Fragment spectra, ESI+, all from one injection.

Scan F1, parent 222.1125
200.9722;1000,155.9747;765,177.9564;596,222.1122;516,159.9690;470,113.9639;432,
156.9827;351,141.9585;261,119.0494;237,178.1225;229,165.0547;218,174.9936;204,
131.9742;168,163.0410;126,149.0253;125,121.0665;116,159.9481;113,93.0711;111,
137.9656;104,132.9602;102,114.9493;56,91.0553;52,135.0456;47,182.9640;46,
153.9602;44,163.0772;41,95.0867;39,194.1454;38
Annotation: Ion formula probably C12H16NO3+. The call may need more than this one scan. Some main peaks are unassigned, so the spectrum may be mixed. It comes off at 301 s.

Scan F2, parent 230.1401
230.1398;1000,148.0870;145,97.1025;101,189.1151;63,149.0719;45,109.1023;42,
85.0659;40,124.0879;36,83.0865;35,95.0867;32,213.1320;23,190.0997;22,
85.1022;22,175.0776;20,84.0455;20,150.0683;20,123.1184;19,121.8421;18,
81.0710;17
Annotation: Ion formula probably C12H16N5+. The call may need more than this one scan. It comes off at 302 s.
Peak assignments: 230.1398: C12H16N5+ precursor; 189.1151: C10H13N4+ loss of C2H3N; 148.0870: C8H10N3+ loss of C4H6N2; 124.0879: C6H10N3+ loss of C6H6N2; 109.1023: C8H13+ loss of C4H3N5; 95.0867: C7H11+ loss of C5H5N5; 85.1022: C6H13+ loss of C6H3N5; 83.0865: C6H11+ loss of C6H5N5; 81.0710: C6H9+ loss of C6H7N5

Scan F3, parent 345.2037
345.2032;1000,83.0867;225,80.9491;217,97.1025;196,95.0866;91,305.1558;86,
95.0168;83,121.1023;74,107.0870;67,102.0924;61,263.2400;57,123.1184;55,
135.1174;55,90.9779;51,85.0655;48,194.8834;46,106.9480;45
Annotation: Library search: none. Formula: undetermined. Small ions: 135.1174 C10H15+, 85.0655 C5H9O+. It comes off at 303 s.

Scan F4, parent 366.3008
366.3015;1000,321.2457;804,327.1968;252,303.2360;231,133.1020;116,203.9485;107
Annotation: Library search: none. Formula: undetermined. Neutral losses: C2H7N to 321.2457. Small ions: 133.1020 C10H13+. It comes off at 303 s.

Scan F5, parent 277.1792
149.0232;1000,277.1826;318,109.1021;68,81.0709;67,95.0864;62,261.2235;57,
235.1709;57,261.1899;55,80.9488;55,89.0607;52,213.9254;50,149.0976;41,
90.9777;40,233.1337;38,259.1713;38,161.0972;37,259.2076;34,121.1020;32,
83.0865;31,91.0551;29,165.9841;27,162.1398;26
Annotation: Ion C17H25O3+, likely [M+H]+ of C17H24O3; structure open. This scan alone may not settle the call. It comes off at 304 s.
Chance of each structure for C17H24O3 [M+H]+: 3,5-Di-tert-butyl-4-hydroxycinnamic acid, (E)-, CC(C)(C)c1cc(C=CC(=O)O)cc(C(C)(C)C)c1O, p=0.43; butyl 3-(4-butoxyphenyl)prop-2-enoate, CCCCOC(=O)C=Cc1ccc(OCCCC)cc1, p=0.03; other, p=0.54
Peak assignments: 277.1826: C17H25O3+ precursor; 235.1709: C15H23O2+ loss of C2H2O; 149.0976: C10H13O+ loss of C7H12O2; 149.0232: C8H5O3+ loss of C9H20; 109.1021: C8H13+ loss of C9H12O3; 95.0864: C7H11+ loss of C10H14O3; 81.0709: C6H9+ loss of C11H16O3

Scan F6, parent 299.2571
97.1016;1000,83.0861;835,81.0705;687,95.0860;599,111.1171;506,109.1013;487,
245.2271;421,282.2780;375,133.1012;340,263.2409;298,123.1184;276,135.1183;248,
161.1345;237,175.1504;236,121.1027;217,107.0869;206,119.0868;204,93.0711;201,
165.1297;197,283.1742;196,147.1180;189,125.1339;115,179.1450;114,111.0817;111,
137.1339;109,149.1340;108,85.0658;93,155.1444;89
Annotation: Ion C18H35O3+, likely [M+H]+ of C18H34O3; structure open. It comes off at 306 s.
Chance of each structure for C18H34O3 [M+H]+: FA 18:1+1O, CCCCCCCCC1OC1CCCCCCCC(=O)O, p=0.31; 10-Oxooctadecanoic acid, CCCCCCCCC(=O)CCCCCCCCC(=O)O, p=0.05; 12-Oxooctadecanoic acid, CCCCCCC(=O)CCCCCCCCCCC(=O)O, p=0.04; other, p=0.60
Peak assignments: 245.2271: C18H29+ loss of 3 H2O; 155.1444: C10H19O+ loss of C8H16O2; 149.1340: C11H17+ loss of C7H18O3; 147.1180: C11H15+ loss of C7H20O3; 137.1339: C10H17+ loss of C8H18O3; 135.1183: C10H15+ loss of C8H20O3; 133.1012: C10H13+ loss of C8H22O3; 125.1339: C9H17+ loss of C9H18O3; 119.0868: C9H11+ loss of C9H24O3; 111.1171: C8H15+ loss of C10H20O3; 111.0817: C7H11O+ loss of C11H24O2; 109.1013: C8H13+ loss of C10H22O3; 107.0869: C8H11+ loss of C10H24O3; 97.1016: C7H13+; 95.0860: C7H11+; 93.0711: C7H9+; 85.0658: C5H9O+; 83.0861: C6H11+; 81.0705: C6H9+

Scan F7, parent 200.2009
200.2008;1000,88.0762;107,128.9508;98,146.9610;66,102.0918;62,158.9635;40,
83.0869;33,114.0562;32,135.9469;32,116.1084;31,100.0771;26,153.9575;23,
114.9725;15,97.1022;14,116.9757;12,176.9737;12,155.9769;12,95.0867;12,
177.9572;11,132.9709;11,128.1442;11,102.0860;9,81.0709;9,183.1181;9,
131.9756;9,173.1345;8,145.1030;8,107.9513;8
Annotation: Ion C12H26NO+, likely [M+H]+ of C12H25NO; structure open. It comes off at 306 s.

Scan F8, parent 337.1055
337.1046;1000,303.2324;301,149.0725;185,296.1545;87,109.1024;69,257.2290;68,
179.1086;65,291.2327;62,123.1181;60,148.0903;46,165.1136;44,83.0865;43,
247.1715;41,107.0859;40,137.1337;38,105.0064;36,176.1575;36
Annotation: Ion formula probably C18H18NaO5+. This scan alone may not settle the call. It comes off at 307 s.

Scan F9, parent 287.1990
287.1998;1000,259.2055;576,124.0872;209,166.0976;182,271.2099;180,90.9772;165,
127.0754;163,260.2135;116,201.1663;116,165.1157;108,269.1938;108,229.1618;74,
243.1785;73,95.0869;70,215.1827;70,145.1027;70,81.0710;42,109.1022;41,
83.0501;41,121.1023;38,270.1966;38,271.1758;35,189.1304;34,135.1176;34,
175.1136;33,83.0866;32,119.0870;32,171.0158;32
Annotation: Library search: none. Formula: undetermined. Neutral losses: CO to 259.2055. Small ions: 135.1176 C10H15+, 127.0754 C7H11O2+, 124.0872 C6H10N3+. It comes off at 307 s.

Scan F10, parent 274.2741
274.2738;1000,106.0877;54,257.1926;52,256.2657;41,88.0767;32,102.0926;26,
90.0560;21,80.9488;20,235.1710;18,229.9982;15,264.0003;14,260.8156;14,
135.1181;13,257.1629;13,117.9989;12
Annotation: Ion formula C16H36NO2+; adduct and structure open. It comes off at 307 s.

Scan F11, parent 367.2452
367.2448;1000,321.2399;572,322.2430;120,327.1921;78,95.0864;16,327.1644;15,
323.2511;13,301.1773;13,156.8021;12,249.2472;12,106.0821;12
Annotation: Ion formula probably C19H36NaO5+. It comes off at 308 s.

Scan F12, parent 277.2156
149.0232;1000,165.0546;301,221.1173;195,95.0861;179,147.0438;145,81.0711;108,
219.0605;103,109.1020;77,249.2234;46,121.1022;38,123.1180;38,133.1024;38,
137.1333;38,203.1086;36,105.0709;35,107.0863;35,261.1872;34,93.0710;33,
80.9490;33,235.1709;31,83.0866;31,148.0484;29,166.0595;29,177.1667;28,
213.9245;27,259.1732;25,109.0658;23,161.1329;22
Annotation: Ion formula C18H29O2+; adduct and structure open. This scan alone may not settle the call. Some main peaks are unassigned, so the spectrum may be mixed. It comes off at 309 s.

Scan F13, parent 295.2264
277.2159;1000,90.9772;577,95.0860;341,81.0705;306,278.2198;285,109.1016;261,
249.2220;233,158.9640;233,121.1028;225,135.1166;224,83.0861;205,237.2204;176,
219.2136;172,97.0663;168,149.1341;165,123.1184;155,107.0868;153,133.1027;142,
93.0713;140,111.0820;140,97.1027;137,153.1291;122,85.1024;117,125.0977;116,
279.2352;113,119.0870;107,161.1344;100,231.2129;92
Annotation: Ion formula C18H31O3+; adduct and structure open. It comes off at 309 s.

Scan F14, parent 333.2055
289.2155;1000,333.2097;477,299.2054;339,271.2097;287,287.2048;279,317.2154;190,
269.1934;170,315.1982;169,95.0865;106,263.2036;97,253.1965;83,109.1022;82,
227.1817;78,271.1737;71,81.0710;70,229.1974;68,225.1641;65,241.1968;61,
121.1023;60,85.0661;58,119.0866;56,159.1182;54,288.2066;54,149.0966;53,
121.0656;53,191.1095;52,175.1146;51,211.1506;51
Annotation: Ion C20H29O4+, likely [M+H]+ of C20H28O4; structure open. It comes off at 310 s.

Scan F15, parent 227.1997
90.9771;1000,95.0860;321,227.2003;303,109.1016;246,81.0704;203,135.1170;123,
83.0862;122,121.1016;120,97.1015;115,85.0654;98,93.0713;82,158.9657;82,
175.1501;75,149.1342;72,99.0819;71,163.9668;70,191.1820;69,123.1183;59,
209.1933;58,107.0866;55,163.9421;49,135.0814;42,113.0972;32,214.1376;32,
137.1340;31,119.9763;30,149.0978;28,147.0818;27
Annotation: Ion C14H27O2+, likely [M+H]+ of C14H26O2; structure open. It comes off at 310 s.
Peak assignments: 227.2003: C14H27O2+ precursor; 121.1016: C9H13+ loss of C5H14O2; 109.1016: C8H13+ loss of C6H14O2; 107.0866: C8H11+ loss of C6H16O2; 97.1015: C7H13+ loss of C7H14O2; 95.0860: C7H11+ loss of C7H16O2; 85.0654: C5H9O+ loss of C9H18O; 83.0862: C6H11+ loss of C8H16O2; 81.0704: C6H9+ loss of C8H18O2

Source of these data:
Organism: Homo sapiens
MS platform: Q Exactive
Preparation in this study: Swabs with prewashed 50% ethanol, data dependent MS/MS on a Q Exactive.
Material: skin or object surface swab
Extract: 50% ethanol swab
Title: MS Group 4 Person 4.1 through 4.4
